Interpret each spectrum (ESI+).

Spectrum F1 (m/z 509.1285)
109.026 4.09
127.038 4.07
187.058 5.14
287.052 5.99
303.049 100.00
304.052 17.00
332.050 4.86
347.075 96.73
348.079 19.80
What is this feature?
[M+H]+ of C23H24O13; probably Syringetin-3-O-glucoside, COc1cc(-c2oc3cc(O)cc(O)c3c(=O)c2OC2OC(CO)C(O)C(O)C2O)cc(OC)c1O or a near isomer. Likely class: Flavonoids. (p = 0.74). Eluted at 4.1 min.
Ranked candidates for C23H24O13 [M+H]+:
Syringetin-3-O-glucoside, COc1cc(-c2oc3cc(O)cc(O)c3c(=O)c2OC2OC(CO)C(O)C(O)C2O)cc(OC)c1O (0.15)
something else (0.85)
Assigned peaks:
109.026 C6H5O2+
127.038 C6H7O3+
187.058 C8H11O5+
287.052 C15H11O6+
303.049 C15H11O7+
347.075 C17H15O8+ loss of C6H10O5

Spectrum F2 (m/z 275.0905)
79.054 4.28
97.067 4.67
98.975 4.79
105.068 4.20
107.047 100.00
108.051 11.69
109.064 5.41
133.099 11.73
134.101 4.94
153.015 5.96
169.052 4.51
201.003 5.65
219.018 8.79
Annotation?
Tentatively phloretin, O=C(CCc1ccc(O)cc1)c1c(O)cc(O)cc1O or a related isomer (C15H14O5, [M+H]+). Likely class: Linear 1,3-diarylpropanoids. (p = 0.70). Eluted at 4.2 min.
Ranked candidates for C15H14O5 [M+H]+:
phloretin, O=C(CCc1ccc(O)cc1)c1c(O)cc(O)cc1O (0.40)
something else (0.60)
Assigned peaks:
79.054 C6H7+ loss of C9H8O5
105.068 C8H9+ loss of C7H6O5
107.047 C7H7O+ loss of C8H8O4
109.064 C7H9O+ loss of C8H6O4
153.015 C7H5O4+ loss of C8H10O

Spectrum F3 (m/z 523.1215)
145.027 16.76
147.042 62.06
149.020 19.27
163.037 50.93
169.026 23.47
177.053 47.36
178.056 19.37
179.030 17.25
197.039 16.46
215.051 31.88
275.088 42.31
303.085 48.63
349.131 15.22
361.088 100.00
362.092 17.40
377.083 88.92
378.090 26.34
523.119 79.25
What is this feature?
Best ion formula, uncertain: C27H23O11+. A better scan would help confirm this. (p = 0.71). Eluted at 4.2 min.
Assigned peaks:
145.027 C9H5O2+
147.042 C9H7O2+
149.020 C8H5O3+
163.037 C9H7O3+
177.053 C10H9O3+
215.051 C9H11O6+
275.088 C15H15O5+
303.085 C16H15O6+
361.088 C18H17O8+ loss of C9H6O3
377.083 C18H17O9+ loss of C9H6O2
523.119 C27H23O11+ (precursor)

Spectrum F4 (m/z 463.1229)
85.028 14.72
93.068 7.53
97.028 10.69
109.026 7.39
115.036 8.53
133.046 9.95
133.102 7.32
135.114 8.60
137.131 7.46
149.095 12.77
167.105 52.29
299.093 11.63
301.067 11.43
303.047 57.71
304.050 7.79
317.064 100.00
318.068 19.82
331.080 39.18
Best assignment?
Best ion formula, uncertain: C22H23O11+. Likely class: Flavonoids. (p = 0.85). Eluted at 4.3 min.
Assigned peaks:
85.028 C4H5O2+
93.068 C7H9+
97.028 C5H5O2+
135.114 C10H15+
137.131 C10H17+
149.095 C10H13O+
167.105 C10H15O2+
301.067 C16H13O6+ loss of C6H10O5
303.047 C15H11O7+ loss of C7H12O4
317.064 C16H13O7+ loss of C6H10O4
331.080 C17H15O7+ loss of C5H8O4

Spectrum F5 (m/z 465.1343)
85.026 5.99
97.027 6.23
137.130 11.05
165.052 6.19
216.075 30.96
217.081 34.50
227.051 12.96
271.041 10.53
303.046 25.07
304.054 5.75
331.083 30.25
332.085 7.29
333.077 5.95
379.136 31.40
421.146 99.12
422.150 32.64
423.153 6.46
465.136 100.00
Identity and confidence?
Best ion formula, uncertain: C20H26NaO11+. Eluted at 4.4 min.

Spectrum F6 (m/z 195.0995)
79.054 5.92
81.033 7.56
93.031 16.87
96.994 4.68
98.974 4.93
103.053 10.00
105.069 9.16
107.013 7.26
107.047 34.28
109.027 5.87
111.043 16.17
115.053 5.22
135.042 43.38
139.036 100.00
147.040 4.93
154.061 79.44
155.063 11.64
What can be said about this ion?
Composition C11H15O3+; not identified further. Likely class: Phenols. (p = 1.00). Eluted at 4.4 min.
Assigned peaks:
79.054 C6H7+ loss of C5H8O3
81.033 C5H5O+ loss of C6H10O2
93.031 C6H5O+ loss of C5H10O2
103.053 C8H7+ loss of C3H8O3
105.069 C8H9+ loss of C3H6O3
107.047 C7H7O+ loss of C4H8O2
109.027 C6H5O2+ loss of C5H10O
111.043 C6H7O2+ loss of C5H8O
115.053 C9H7+ loss of C2H8O3
135.042 C8H7O2+ loss of C3H8O
139.036 C7H7O3+ loss of C4H8

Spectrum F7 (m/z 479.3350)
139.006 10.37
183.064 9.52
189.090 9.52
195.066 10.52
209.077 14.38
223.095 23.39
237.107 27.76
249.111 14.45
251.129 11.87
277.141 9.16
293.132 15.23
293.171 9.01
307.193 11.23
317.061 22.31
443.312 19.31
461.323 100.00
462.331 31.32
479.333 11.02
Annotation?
Mass differences fit H2O to 461.323, 2 H2O to 443.312. No confident formula. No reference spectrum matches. Eluted at 5.5 min.

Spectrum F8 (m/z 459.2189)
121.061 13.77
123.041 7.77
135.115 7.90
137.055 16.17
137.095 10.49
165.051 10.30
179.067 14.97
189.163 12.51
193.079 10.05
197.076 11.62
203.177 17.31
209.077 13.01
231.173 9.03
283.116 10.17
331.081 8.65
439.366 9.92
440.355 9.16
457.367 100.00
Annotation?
Fragments with one fitting formula: 135.115 C10H15+. No confident formula. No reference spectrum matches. Eluted at 7.3 min.

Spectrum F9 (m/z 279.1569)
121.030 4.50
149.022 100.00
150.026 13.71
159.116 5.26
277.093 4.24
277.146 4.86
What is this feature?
Ion C16H23O4+, likely [M+H]+ of C16H22O4; structure open. Likely class: Benzene and substituted derivatives. A better scan would help confirm this. (p = 0.81). Eluted at 7.4 min.
Ranked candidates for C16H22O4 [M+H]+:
Dibutyl phthalate, CCCCOC(=O)c1ccccc1C(=O)OCCCC (0.39)
Diisobutyl phthalate, CC(C)COC(=O)c1ccccc1C(=O)OCC(C)C (0.05)
something else (0.56)
Assigned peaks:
149.022 C8H5O3+ loss of C8H18O
159.116 C12H15+ loss of C4H8O4

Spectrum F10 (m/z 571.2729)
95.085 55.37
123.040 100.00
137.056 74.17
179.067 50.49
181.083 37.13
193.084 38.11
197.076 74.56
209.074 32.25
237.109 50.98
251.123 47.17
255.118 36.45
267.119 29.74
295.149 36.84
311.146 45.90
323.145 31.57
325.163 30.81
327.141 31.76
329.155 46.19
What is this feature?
Fragments with one fitting formula: 95.085 C7H11+. No confident formula. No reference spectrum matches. Eluted at 9.8 min.

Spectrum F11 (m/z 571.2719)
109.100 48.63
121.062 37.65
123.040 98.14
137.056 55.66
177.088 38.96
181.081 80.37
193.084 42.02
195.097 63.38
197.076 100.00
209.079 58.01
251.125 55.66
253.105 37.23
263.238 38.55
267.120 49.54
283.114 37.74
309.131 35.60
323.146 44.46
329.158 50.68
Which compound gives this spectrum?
Candidate ion formulas, none certain: C26H44NaO12+, score 0.11. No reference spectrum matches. Eluted at 10.1 min.

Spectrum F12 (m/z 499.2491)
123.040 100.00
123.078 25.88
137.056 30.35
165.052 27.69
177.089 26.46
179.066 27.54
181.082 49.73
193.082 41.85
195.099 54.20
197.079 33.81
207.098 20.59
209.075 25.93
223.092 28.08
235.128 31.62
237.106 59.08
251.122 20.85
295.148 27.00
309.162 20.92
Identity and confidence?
Candidate ion formulas, none certain: C23H40NaO10+, score 0.13. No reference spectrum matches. Eluted at 10.5 min.

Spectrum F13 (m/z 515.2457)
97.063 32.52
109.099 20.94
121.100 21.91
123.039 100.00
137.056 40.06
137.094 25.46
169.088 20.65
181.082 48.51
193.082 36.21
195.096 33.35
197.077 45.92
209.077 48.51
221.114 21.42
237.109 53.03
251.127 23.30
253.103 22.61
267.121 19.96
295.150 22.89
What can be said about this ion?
Fragments with one fitting formula: 121.100 C9H13+. No confident formula. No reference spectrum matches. Eluted at 10.7 min.

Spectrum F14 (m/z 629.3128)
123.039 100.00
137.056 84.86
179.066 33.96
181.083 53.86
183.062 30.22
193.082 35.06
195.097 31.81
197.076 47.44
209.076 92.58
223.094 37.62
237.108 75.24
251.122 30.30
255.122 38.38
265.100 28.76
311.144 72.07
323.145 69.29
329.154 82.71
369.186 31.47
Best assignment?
Candidate ion formulas, none certain: C29H50NaO13+, score 0.13. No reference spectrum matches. Eluted at 12.4 min.

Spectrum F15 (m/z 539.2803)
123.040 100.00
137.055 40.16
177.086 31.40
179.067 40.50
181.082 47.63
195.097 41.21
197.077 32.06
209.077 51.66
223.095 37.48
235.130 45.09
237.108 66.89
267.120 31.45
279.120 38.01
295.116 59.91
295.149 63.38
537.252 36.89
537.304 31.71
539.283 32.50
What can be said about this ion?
Candidate ion formulas, none certain: C26H44NaO10+, score 0.14. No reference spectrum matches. Eluted at 12.7 min.

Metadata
Source given for the study: food metagenome
Acquired on: maXis
Extract: ethanol
Method: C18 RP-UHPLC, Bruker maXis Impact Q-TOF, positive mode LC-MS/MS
Material: food and beverage
Title: Global Foodomics dataset 3500
